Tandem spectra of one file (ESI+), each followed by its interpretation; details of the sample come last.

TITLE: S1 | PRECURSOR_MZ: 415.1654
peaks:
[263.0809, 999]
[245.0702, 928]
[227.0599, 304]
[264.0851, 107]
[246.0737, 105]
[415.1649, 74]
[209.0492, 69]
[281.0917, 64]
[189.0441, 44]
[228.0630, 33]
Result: Tentative formulas, best first: C17H27N4O6S+ (score 0.08, explains 100%). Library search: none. Observed at 212 s.

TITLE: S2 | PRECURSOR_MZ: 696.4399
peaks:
[133.0860, 999] <C6H13O3+>
[89.0596, 500] <C4H9O2+>
[177.1122, 465] <C8H17O4+>
[679.4145, 227] <C30H63O16+ (NH3 lost)>
[696.4396, 166] <C30H66NO16+ (precursor)>
[511.2258, 111] <C18H39O16+ (C12H27N lost)>
[221.1398, 107]
[680.4178, 77]
[134.0898, 71]
[87.0443, 67] <C4H7O2+>
Result: Likely HO-PEG15-OH, OCCOCCOCCOCCOCCOCCOCCOCCOCCOCCOCCOCCOCCOCCOCCO (C30H62O16, [M+NH4]+). Likely class: Organooxygen compounds. Confidence 0.74. Observed at 212 s.
Structure candidates for C30H62O16 [M+NH4]+, most likely first: HO-PEG15-OH, OCCOCCOCCOCCOCCOCCOCCOCCOCCOCCOCCOCCOCCOCCOCCO (0.74); something else (0.26)

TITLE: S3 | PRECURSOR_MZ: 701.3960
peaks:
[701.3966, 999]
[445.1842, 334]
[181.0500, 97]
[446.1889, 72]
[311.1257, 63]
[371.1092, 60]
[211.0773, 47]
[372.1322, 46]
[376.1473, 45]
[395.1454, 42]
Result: Ion formula probably C30H62NaO16+. Another ion of the same compound would help confirm this. Observed at 214 s.

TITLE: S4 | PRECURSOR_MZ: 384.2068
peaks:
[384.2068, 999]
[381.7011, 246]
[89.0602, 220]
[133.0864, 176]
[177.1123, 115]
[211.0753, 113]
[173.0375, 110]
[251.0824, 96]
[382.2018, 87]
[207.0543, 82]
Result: Fragments with one fitting formula: 89.0602 C4H9O2+. No formula scored well. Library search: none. Observed at 215 s.

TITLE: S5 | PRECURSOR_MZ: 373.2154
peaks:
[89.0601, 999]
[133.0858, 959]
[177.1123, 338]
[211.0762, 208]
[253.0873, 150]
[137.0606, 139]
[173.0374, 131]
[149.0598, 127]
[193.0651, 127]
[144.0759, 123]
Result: Probably not a sample metabolite as such: magnesium adduct ion, MgC17H35NO4S+. Confidence 0.54. Observed at 215 s.

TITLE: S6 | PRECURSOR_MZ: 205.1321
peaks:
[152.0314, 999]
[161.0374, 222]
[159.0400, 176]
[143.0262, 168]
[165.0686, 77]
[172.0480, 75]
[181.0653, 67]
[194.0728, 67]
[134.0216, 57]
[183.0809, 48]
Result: Ion formula probably C10H18N2NaO+. Another ion of the same compound would help confirm this. Much of the strong signal is not assigned to this ion. Observed at 218 s.

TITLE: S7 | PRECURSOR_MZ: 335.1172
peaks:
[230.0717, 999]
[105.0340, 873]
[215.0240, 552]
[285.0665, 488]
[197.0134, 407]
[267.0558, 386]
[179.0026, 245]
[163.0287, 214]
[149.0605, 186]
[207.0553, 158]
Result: Reads as metal adduct ion. Confidence 0.66. Observed at 221 s.

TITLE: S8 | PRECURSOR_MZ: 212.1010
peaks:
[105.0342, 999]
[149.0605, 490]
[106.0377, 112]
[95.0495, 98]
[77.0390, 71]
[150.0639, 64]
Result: Tentative formulas, best first: C9H14N3O3+ (score 0.16, explains 100%). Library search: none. Observed at 223 s.

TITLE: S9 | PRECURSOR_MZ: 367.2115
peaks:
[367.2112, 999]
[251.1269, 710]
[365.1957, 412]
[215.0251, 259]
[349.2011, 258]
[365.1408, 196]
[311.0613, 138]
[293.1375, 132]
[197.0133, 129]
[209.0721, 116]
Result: Ion formula probably C18H32NaO6+. A better scan would help confirm this. Observed at 229 s.

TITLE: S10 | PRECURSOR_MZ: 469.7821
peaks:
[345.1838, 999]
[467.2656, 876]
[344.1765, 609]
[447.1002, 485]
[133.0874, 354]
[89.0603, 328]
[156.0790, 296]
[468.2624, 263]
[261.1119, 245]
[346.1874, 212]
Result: Fragments with one fitting formula: 89.0603 C4H9O2+. No formula scored well. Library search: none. Observed at 230 s.

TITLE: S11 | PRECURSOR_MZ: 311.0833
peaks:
[156.0777, 999]
[156.0125, 410] <C6H6NO2S+ (C6H9N3O2 lost)>
[108.0448, 382] <C6H6NO+>
[92.0499, 238] <C6H6N+>
[311.0833, 184]
[245.1049, 124] <C12H13N4O2+ (H2O2S lost)>
[154.0621, 115]
[155.0693, 85] <C8H11O3+ (C4H4N4OS lost)>
[173.0590, 85]
[218.0244, 76]
Result: Likely Sulfadimethoxine, COc1cc(NS(=O)(=O)c2ccc(N)cc2)nc(OC)n1 (C12H14N4O4S, [M+H]+). Likely class: Benzene and substituted derivatives. Confidence 0.79. Observed at 231 s.
Structure candidates for C12H14N4O4S [M+H]+, most likely first: Sulfadimethoxine, COc1cc(NS(=O)(=O)c2ccc(N)cc2)nc(OC)n1 (0.79); sulphamoprine, COc1cc(OC)nc(NS(=O)(=O)c2ccc(N)cc2)n1 (0.09); Sulfadoxine, COc1ncnc(NS(=O)(=O)c2ccc(N)cc2)c1OC (0.05); something else (0.07)

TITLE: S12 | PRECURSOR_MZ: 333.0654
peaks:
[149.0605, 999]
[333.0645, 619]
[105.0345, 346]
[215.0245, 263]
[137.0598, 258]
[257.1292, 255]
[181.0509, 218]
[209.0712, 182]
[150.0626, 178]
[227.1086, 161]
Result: Reads as inorganic or metal-containing ion. A better scan would help confirm this. Confidence 0.72. Observed at 231 s.

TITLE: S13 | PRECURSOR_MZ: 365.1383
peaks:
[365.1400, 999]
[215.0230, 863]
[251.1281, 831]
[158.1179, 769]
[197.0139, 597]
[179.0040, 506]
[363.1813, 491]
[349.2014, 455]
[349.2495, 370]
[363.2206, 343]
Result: No formula scored well. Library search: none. Observed at 233 s.

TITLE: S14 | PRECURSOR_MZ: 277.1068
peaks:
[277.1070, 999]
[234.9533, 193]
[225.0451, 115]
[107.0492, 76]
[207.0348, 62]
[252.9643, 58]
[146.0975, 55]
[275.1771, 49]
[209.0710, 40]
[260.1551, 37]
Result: Reads as inorganic or metal-containing ion. A better scan would help confirm this. Confidence 0.74. Observed at 234 s.

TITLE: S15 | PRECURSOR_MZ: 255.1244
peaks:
[149.0605, 999] <C9H9O2+ (C4H10O3 lost)>
[105.0338, 703] <C7H5O+ benzoyl>
[121.0281, 109] <C7H5O2+ (C6H14O3 lost)>
[153.1396, 75]
[234.9527, 75]
[95.0481, 59] <C6H7O+ (C7H12O4 lost)>
[150.0627, 58]
[123.0796, 58] <C8H11O+ (C5H8O4 lost)>
[107.0871, 53]
[77.0392, 53] <C6H5+ phenyl>
Result: Likely 2-[2-(2-hydroxyethoxy)ethoxy]ethyl benzoate, O=C(OCCOCCOCCO)c1ccccc1 (C13H18O5, [M+H]+). Likely class: Benzene and substituted derivatives. Confidence 0.74. Observed at 235 s.
Structure candidates for C13H18O5 [M+H]+, most likely first: 2-[2-(2-hydroxyethoxy)ethoxy]ethyl benzoate, O=C(OCCOCCOCCO)c1ccccc1 (0.74); something else (0.26)

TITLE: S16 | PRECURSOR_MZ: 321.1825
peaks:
[150.0929, 999]
[168.1035, 758]
[108.0812, 716] <C7H10N+>
[136.0766, 680] <C8H10NO+ (C9H15NO3 lost)>
[178.0871, 383] <C10H12NO2+ (C7H13NO2 lost)>
[126.0916, 269] <C7H12NO+ (C10H13NO3 lost)>
[319.1542, 226]
[196.0999, 217]
[83.0864, 170] <C6H11+>
[233.1664, 137] <C14H21N2O+ (C3H4O3 lost)>
Result: C17H25N2O4+; most likely C17H24N2O4 as [M+H]+. No structure assigned. A better scan would help confirm this. Confidence 0.84. Observed at 236 s.

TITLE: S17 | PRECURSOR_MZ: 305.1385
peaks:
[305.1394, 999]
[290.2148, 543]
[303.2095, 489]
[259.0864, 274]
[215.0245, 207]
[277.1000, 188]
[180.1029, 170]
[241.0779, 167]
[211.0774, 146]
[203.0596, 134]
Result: No formula scored well. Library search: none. Observed at 238 s.

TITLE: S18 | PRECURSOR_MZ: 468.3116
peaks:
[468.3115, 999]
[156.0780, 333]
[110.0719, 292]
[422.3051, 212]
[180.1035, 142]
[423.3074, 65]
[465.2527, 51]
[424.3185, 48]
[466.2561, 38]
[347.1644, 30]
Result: Losses from the precursor: CO2 to 424.3185, CH2O2 to 422.3051. No formula scored well. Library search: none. Observed at 241 s.

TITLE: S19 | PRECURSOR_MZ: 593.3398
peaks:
[344.1764, 999]
[343.1692, 643] <C24H23O2+>
[593.3403, 468]
[345.1811, 273]
[468.2547, 262] <C31H34NO3+ (C2H11N3O3 lost)>
[470.2691, 227] <C31H36NO3+ (C2H9N3O3 lost)>
[469.2611, 220] <C28H37O6+ (C5H8N4 lost)>
[591.3242, 59]
[471.2726, 48]
[346.1845, 34]
Result: C33H45N4O6+; most likely C33H44N4O6 as [M+H]+. No structure assigned. Likely class: Tetrapyrroles and derivatives. A better scan would help confirm this. Confidence 0.79. Observed at 244 s.
Structure candidates for C33H44N4O6 [M+H]+, most likely first: CCC1=C(C)C(=O)NC1CC1=NC(=Cc2[nH]c(CC3NC(=O)C(CC)C3C)c(C)c2CCC(=O)O)C(CCC(=O)O)=C1C (in silico) (0.10); CCC=C(C)C(Cc1[nH]c(C=C2N=C(CC3NC(=O)C(C)=C3CC)C(C)=C2CCC(=O)O)c(CCC(=O)O)c1C)NC=O (0.03); something else (0.87)

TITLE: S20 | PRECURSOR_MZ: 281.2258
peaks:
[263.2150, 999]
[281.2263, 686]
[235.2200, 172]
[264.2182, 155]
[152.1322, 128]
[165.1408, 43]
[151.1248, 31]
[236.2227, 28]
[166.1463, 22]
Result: Losses from the precursor: H2O to 263.2150, CH2O2 to 235.2200. No formula scored well. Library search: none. Observed at 246 s.

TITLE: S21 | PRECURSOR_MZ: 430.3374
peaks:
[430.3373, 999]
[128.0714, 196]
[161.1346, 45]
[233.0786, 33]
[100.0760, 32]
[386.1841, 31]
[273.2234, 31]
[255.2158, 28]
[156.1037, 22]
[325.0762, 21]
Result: Tentative formulas, best first: C24H48NO3S+ (score 0.25, explains 61%). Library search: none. Observed at 249 s.

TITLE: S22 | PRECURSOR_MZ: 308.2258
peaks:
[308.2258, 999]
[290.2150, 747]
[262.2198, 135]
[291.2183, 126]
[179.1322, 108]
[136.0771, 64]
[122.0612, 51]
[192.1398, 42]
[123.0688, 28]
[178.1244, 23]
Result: Losses from the precursor: H2O to 290.2150, CH2O2 to 262.2198. Tentative formulas, best first: C15H34NO3S+ (score 0.22, explains 79%). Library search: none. Observed at 252 s.

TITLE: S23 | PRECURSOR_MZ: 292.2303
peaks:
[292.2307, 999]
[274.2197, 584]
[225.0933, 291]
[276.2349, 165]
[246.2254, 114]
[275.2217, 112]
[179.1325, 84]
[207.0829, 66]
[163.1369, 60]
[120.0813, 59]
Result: Losses from the precursor: H2O to 274.2197, CH2O2 to 246.2254. No formula scored well. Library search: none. Observed at 254 s.

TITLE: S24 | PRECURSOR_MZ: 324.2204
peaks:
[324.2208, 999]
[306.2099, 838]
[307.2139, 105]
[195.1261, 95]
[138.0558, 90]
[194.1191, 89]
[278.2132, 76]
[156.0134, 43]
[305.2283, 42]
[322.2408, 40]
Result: Losses from the precursor: H2O to 306.2099. Tentative formulas, best first: C15H34NO4S+ (score 0.19, explains 64%). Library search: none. Observed at 256 s.

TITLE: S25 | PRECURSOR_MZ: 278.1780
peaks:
[86.0970, 999] <C5H12N+ (C11H12O3 lost)>
[278.1770, 843] <C16H24NO3+ (precursor)>
[168.1399, 700]
[149.0614, 636]
[112.0757, 627] <C6H10NO+ (C10H14O2 lost)>
[234.9548, 489]
[152.0326, 433] <C7H6NO3+ (C9H18 lost)>
[131.0492, 345] <C9H7O+ (C7H17NO2 lost)>
[123.0444, 334] <C7H7O2+ (C9H17NO lost)>
[147.0811, 240] <C10H11O+ (C6H13NO2 lost)>
Result: Ion formula probably C16H24NO3+. Confidence 0.61. Observed at 260 s.
Structure candidates for C16H23NO3 [M+H]+, most likely first: O=C(CCCCc1ccc(O)c(O)c1)N1CCCCC1 (0.21); something else (0.79)

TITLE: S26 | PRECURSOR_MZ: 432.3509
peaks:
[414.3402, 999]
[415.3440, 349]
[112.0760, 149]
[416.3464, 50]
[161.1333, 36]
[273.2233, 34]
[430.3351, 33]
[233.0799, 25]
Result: Ion formula C27H46NO3+; adduct and structure open. Observed at 267 s.

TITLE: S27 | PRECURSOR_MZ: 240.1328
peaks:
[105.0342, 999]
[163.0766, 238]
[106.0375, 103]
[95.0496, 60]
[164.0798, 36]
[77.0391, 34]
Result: Tentative formulas, best first: C11H18N3O3+ (score 0.21, explains 100%). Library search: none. Observed at 272 s.

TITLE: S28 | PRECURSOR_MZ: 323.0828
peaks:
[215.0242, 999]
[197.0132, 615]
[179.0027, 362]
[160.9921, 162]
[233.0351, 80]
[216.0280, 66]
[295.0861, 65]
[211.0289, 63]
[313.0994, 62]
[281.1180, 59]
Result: Tentative formulas, best first: C9H15N4O9+ (score 0.18, explains 87%). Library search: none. Observed at 272 s.

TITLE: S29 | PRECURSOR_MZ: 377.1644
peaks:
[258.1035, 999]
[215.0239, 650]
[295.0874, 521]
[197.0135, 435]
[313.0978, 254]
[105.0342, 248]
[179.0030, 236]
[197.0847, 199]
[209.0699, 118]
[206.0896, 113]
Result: Tentative formulas, best first: C18H25N4O3S+ (score 0.15, explains 97%). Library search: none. Observed at 275 s.

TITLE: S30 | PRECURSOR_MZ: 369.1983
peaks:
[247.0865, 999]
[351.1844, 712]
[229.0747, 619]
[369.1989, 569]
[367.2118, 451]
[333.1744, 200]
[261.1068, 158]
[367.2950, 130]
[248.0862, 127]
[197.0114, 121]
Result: Losses from the precursor: H2O to 351.1844, 2 H2O to 333.1744. Tentative formulas, best first: C22H26FN2O2+ (score 0.13, explains 59%). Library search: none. Observed at 283 s.

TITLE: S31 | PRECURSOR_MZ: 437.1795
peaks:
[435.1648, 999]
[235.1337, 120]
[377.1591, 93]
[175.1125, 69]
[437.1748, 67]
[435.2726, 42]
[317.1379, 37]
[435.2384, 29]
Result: C20H30NaO9+; most likely C20H30O9 as [M+Na]+. No structure assigned. Observed at 285 s.

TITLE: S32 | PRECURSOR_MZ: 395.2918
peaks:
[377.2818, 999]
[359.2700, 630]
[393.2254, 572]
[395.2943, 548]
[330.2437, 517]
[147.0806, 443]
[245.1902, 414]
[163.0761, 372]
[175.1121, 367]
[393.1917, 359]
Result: Losses from the precursor: H2O to 377.2818, 2 H2O to 359.2700. No formula scored well. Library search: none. Observed at 285 s.

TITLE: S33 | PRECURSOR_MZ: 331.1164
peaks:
[331.1161, 999] <C18H19O6+ (precursor)>
[149.0603, 634] <C9H9O2+ (C9H10O4 lost)>
[105.0344, 263] <C7H5O+>
[95.0855, 157] <C7H11+>
[177.0889, 125] <C11H13O2+ (C7H6O4 lost)>
[165.1392, 121]
[81.0701, 109] <C6H9+>
[93.0700, 87] <C7H9+>
[105.0703, 73] <C8H9+>
[121.1011, 73] <C9H13+>
Result: Ion formula probably C18H19O6+. A better scan would help confirm this. Confidence 0.78. Observed at 286 s.

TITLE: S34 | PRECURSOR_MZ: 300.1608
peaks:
[169.0655, 999] <C12H9O+ (C6H13NO2 lost)>
[141.0701, 572] <C11H9+ (C7H13NO3 lost)>
[215.0703, 416] <C13H11O3+ (C5H11N lost)>
[197.0604, 243] <C13H9O2+ (C5H13NO lost)>
[187.0745, 219] <C12H11O2+ (C6H11NO lost)>
[123.0439, 183] <C7H7O2+ (C11H15NO lost)>
[131.0485, 159] <C9H7O+ (C9H15NO2 lost)>
[170.0674, 156]
[243.1494, 128]
[112.0748, 117] <C6H10NO+ (C12H12O2 lost)>
Result: Tentatively O=C(C=CC=CC=Cc1ccc(O)c(O)c1)N1CCCCC1 (C18H21NO3, [M+H]+). Confidence 0.66. Observed at 286 s.
Structure candidates for C18H21NO3 [M+H]+, most likely first: O=C(C=CC=CC=Cc1ccc(O)c(O)c1)N1CCCCC1 (0.66); something else (0.34)

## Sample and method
Sample origin: Homo sapiens
Acquired on: impact
Sample: clinical group: healthy; material: feces; method: C18 reverse phase, positive ESI, Bruker Maxis Impact; extract: methanol-water (1:1)
Data set: SEED Grants - - Fecal
